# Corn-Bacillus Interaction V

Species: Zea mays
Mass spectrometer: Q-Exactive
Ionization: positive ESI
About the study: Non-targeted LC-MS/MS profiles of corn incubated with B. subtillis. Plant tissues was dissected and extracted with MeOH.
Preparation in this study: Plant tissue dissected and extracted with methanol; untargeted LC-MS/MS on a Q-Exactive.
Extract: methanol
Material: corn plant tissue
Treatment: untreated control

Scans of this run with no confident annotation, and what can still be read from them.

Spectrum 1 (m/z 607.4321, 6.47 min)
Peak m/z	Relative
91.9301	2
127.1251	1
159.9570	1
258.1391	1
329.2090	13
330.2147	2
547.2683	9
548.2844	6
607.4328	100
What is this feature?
Tentative composition C37H60NaO5+. Another ion of the same compound would help confirm this.

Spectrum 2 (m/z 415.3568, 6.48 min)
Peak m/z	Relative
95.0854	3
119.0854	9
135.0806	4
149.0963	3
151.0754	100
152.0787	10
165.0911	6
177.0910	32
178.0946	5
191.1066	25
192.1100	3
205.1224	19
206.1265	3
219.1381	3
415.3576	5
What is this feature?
Tentative composition C28H47O2+. Class: Prenol lipids.
Chance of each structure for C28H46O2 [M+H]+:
CC(C)=CCCC(C)CCCC(C)CCCC1(C)CCc2cc(O)c(C)c(C)c2O1: 0.28
CC(C)=CCCC(C)CCCC(C)CCCC1(C)CCc2c(C)c(O)cc(C)c2O1: 0.13
something else: 0.59
Annotated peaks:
119.0854: C9H11+
151.0754: C9H11O2+
165.0911: C10H13O2+
177.0910: C11H13O2+
191.1066: C12H15O2+
205.1224: C13H17O2+
415.3576: C28H47O2+ (precursor)

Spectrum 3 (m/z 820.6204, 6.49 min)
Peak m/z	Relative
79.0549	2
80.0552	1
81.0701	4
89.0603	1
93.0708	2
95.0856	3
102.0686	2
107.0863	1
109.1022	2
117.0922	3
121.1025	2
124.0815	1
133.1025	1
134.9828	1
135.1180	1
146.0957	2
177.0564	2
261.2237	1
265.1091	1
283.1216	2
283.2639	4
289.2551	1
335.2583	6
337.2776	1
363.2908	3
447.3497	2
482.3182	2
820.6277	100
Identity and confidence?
Tentative composition C48H87NO7P+. A better scan would help confirm this.
Annotated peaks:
79.0549: C6H7+
81.0701: C6H9+
93.0708: C7H9+
95.0856: C7H11+
107.0863: C8H11+
109.1022: C8H13+
117.0922: C6H13O2+
135.1180: C10H15+
146.0957: C10H12N+
177.0564: C13H7N+•
283.1216: C17H17NO3+•
283.2639: C18H35O2+
335.2583: C21H35O3+
337.2776: C24H35N+•
363.2908: C23H39O3+
482.3182: C27H47O5P+•
820.6277: C48H87NO7P+ (precursor)

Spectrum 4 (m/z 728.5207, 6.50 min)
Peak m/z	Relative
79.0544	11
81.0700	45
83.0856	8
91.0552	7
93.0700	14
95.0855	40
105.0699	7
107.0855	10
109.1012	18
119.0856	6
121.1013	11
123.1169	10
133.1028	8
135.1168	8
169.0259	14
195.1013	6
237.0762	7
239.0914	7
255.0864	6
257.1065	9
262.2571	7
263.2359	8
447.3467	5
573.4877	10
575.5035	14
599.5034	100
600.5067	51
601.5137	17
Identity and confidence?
[M+NH4]+ of C40H71O8P; probably CCCCCC=CCC=CCCCCCCCC(=O)OCC(COP(=O)(O)OC)OC(=O)CCCCCCCC=CCC=CCCCCC or a near isomer.
Chance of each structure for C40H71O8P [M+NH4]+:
CCCCCC=CCC=CCCCCCCCC(=O)OCC(COP(=O)(O)OC)OC(=O)CCCCCCCC=CCC=CCCCCC: 0.71
CCC=CCC=CCC=CCCCCCCCCCC(=O)OC(COC(=O)CCCCCCCC=CCCCCCC)COP(=O)(O)OC: 0.03
something else: 0.26
Annotated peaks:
79.0544: C6H7+
81.0700: C6H9+
83.0856: C6H11+
91.0552: C7H7+
93.0700: C7H9+
95.0855: C7H11+
105.0699: C8H9+
107.0855: C8H11+
109.1012: C8H13+
119.0856: C9H11+
121.1013: C9H13+
123.1169: C9H15+
135.1168: C10H15+
169.0259: C4H10O5P+
195.1013: C11H15O3+
237.0762: C12H13O5+
239.0914: C12H15O5+
263.2359: C18H31O+
447.3467: C28H47O4+
573.4877: C37H65O4+
575.5035: C37H67O4+
599.5034: C39H67O4+

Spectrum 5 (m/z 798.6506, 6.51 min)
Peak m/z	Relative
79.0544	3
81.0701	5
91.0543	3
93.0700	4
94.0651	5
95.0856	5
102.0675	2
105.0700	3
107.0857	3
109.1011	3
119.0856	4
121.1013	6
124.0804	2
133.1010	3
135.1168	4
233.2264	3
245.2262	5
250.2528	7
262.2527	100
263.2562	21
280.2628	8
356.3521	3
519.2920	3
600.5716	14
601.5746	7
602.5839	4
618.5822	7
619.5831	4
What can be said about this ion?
A weak lead: HexCer 40:2;O3, C46H87NO9, [M+H]+.
Annotated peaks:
81.0701: C6H9+
93.0700: C7H9+
94.0651: C6H8N+
95.0856: C7H11+
119.0856: C9H11+
121.1013: C9H13+
245.2262: C18H29+
250.2528: C17H32N+
262.2527: C18H32N+
280.2628: C18H34NO+
600.5716: C40H74NO2+
618.5822: C40H76NO3+

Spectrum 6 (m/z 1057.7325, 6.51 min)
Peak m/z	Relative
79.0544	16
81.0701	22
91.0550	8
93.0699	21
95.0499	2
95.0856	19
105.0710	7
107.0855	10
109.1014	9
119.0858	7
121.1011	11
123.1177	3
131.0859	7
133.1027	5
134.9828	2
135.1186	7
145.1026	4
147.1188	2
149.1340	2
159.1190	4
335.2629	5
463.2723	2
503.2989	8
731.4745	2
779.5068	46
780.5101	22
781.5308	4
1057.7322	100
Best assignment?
By mass alone: 131.0859 C10H11+, 123.1177 C9H15+, 121.1011 C9H13+, 119.0858 C9H11+, 109.1014 C8H13+, 107.0855 C8H11+, 105.0710 C8H9+, 95.0856 C7H11+, 95.0499 C6H7O+, 93.0699 C7H9+, 91.0550 C7H7+, 81.0701 C6H9+, 79.0544 C6H7+. Commonly read as 91.0550 (benzyl or tropylium), though other structures fit. No confident formula. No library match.

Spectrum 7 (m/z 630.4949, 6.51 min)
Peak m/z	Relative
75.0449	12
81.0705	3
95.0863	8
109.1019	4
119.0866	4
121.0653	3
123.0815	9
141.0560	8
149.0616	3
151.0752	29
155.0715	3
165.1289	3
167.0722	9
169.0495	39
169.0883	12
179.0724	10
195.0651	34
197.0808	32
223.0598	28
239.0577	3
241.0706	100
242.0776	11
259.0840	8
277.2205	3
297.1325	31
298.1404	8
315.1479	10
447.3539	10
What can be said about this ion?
C35H68NO8+; most likely C35H64O8 as [M+NH4]+. No structure assigned.
Annotated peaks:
75.0449: C3H7O2+
95.0863: C7H11+
119.0866: C9H11+
123.0815: C8H11O+
151.0752: C9H11O2+
169.0495: C8H9O4+
169.0883: C12H11N+•
179.0724: C13H9N+•
195.0651: C10H11O4+
197.0808: C10H13O4+
223.0598: C11H11O5+
241.0706: C11H13O6+
242.0776: C11H14O6+•
297.1325: C15H21O6+

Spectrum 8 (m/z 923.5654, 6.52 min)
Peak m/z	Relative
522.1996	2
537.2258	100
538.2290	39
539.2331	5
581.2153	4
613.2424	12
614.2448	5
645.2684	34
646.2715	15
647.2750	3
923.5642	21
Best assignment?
Tentative composition C56H76N4NaO6+. Another ion of the same compound would help confirm this.
Annotated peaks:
581.2153: C34H30N4NaO4+
613.2424: C35H34N4NaO5+
923.5642: C56H76N4NaO6+ (precursor)

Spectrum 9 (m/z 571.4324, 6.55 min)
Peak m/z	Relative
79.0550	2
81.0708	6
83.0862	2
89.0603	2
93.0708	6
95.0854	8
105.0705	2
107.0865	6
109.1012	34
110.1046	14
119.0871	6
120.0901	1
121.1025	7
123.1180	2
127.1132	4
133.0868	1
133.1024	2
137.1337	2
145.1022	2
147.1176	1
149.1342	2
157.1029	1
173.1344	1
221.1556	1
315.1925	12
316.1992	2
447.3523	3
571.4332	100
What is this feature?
By mass alone: 145.1022 C11H13+, 133.1024 C10H13+, 123.1180 C9H15+, 109.1012 C8H13+, 107.0865 C8H11+, 105.0705 C8H9+, 95.0854 C7H11+, 93.0708 C7H9+, 89.0603 C4H9O2+, 81.0708 C6H9+. No confident formula. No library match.

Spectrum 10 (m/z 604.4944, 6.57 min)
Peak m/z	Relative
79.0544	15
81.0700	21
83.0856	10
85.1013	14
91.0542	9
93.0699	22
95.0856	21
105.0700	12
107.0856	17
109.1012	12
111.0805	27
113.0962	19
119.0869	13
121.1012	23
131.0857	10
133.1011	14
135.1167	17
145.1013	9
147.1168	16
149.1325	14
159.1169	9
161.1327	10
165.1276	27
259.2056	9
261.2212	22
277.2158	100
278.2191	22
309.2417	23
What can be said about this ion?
C37H66NO5+; most likely C37H62O5 as [M+NH4]+. No structure assigned.
Annotated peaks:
79.0544: C6H7+
81.0700: C6H9+
83.0856: C6H11+
85.1013: C6H13+
91.0542: C7H7+
93.0699: C7H9+
95.0856: C7H11+
105.0700: C8H9+
107.0856: C8H11+
109.1012: C8H13+
111.0805: C7H11O+
113.0962: C7H13O+
121.1012: C9H13+
131.0857: C10H11+
133.1011: C10H13+
135.1167: C10H15+
145.1013: C11H13+
147.1168: C11H15+
149.1325: C11H17+
159.1169: C12H15+
161.1327: C12H17+
165.1276: C11H17O+
259.2056: C18H27O+
261.2212: C18H29O+
277.2158: C18H29O2+
309.2417: C19H33O3+

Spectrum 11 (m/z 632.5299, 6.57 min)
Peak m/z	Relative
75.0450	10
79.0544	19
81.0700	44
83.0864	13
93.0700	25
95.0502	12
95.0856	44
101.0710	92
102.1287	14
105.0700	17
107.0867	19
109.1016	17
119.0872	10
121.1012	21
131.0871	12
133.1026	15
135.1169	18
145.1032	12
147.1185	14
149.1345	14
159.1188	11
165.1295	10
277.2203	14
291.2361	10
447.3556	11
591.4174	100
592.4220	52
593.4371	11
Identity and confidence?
Tentative composition C39H70NO5+. A better scan would help confirm this. Some main peaks are unassigned, so the spectrum may be mixed.

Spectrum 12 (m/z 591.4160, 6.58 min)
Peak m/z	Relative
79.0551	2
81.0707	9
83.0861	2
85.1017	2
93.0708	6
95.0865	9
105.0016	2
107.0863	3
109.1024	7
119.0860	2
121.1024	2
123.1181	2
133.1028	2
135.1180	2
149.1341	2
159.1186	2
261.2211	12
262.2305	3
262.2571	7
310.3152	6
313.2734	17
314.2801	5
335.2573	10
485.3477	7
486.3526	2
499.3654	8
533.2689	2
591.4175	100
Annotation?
The ion is C40H56NaO2+. Another ion of the same compound would help confirm this.

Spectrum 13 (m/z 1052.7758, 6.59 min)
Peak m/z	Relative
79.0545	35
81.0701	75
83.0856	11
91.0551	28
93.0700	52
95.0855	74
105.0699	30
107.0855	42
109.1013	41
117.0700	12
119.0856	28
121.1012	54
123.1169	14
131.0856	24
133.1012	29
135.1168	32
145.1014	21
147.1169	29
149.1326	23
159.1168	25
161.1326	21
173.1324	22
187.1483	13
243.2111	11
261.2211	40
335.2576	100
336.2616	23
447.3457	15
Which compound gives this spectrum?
By mass alone: 173.1324 C13H17+, 161.1326 C12H17+, 159.1168 C12H15+, 149.1326 C11H17+, 147.1169 C11H15+, 145.1014 C11H13+, 135.1168 C10H15+, 133.1012 C10H13+, 131.0856 C10H11+, 123.1169 C9H15+, 121.1012 C9H13+, 119.0856 C9H11+, 117.0700 C9H9+, 109.1013 C8H13+, 107.0855 C8H11+, 105.0699 C8H9+, 95.0855 C7H11+, 93.0700 C7H9+, 91.0551 C7H7+, 83.0856 C6H11+, 81.0701 C6H9+, 79.0545 C6H7+. Commonly read as 91.0551 (benzyl or tropylium), though other structures fit. No confident formula. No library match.

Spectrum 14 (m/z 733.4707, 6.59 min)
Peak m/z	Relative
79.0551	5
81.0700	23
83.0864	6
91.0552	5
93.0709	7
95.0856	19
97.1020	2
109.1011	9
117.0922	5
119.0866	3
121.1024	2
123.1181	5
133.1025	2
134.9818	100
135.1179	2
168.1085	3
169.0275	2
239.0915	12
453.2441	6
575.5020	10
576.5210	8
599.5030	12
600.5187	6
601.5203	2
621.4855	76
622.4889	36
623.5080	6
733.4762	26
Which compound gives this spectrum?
By mass alone: 117.0922 C6H13O2+, 109.1011 C8H13+, 95.0856 C7H11+, 93.0709 C7H9+, 83.0864 C6H11+, 81.0700 C6H9+. No confident formula. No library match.

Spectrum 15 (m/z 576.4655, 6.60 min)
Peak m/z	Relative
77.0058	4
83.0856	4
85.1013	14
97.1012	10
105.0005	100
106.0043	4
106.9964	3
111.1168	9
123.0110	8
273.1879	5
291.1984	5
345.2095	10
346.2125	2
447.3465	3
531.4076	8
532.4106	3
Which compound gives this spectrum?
C32H66NO5S+; most likely C32H62O5S as [M+NH4]+. No structure assigned. Class: Carboxylic acids and derivatives.
Chance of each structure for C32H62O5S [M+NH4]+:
CCCCCCCCCCCCCCOC(=O)CCS(=O)CCC(=O)OCCCCCCCCCCCC (in silico): 0.19
something else: 0.81
Annotated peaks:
77.0058: C2H5OS+
83.0856: C6H11+
85.1013: C6H13+
97.1012: C7H13+
105.0005: C3H5O2S+
111.1168: C8H15+
123.0110: C3H7O3S+
273.1879: C15H29O2S+
291.1984: C15H31O3S+
531.4076: C30H59O5S+
